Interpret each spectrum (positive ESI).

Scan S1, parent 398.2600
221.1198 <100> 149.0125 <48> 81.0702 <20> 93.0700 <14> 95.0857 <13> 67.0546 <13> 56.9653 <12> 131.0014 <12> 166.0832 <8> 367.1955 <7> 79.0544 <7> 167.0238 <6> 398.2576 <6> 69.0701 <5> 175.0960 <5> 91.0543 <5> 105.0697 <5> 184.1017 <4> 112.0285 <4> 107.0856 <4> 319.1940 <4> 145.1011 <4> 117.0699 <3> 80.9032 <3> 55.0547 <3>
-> By mass alone: 95.0857 C7H11+, 93.0700 C7H9+, 81.0702 C6H9+, 79.0544 C6H7+, 69.0701 C5H9+, 67.0546 C5H7+. Eluted at 432 s.

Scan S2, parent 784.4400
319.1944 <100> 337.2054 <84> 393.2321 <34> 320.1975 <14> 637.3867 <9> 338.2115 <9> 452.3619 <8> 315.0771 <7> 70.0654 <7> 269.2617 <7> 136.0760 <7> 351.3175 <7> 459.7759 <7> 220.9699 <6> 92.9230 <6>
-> By mass alone: 136.0760 C8H10NO+, 70.0654 C4H8N+. Eluted at 439 s.

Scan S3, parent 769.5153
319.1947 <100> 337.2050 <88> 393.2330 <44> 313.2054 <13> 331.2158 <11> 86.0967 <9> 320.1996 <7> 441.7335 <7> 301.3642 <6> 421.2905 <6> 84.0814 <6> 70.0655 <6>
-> By mass alone: 86.0967 C5H12N+, 84.0814 C5H10N+, 70.0655 C4H8N+. Eluted at 451 s.

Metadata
Source: Mus musculus
Instrument: Q Exactive
Study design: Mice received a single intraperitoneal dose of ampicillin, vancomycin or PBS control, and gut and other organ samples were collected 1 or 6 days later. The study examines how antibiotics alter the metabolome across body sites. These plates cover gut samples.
Extract: methanol-water (1:1)
Method: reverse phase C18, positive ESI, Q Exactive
Study: ABX 3D Mouse Plates 1-16
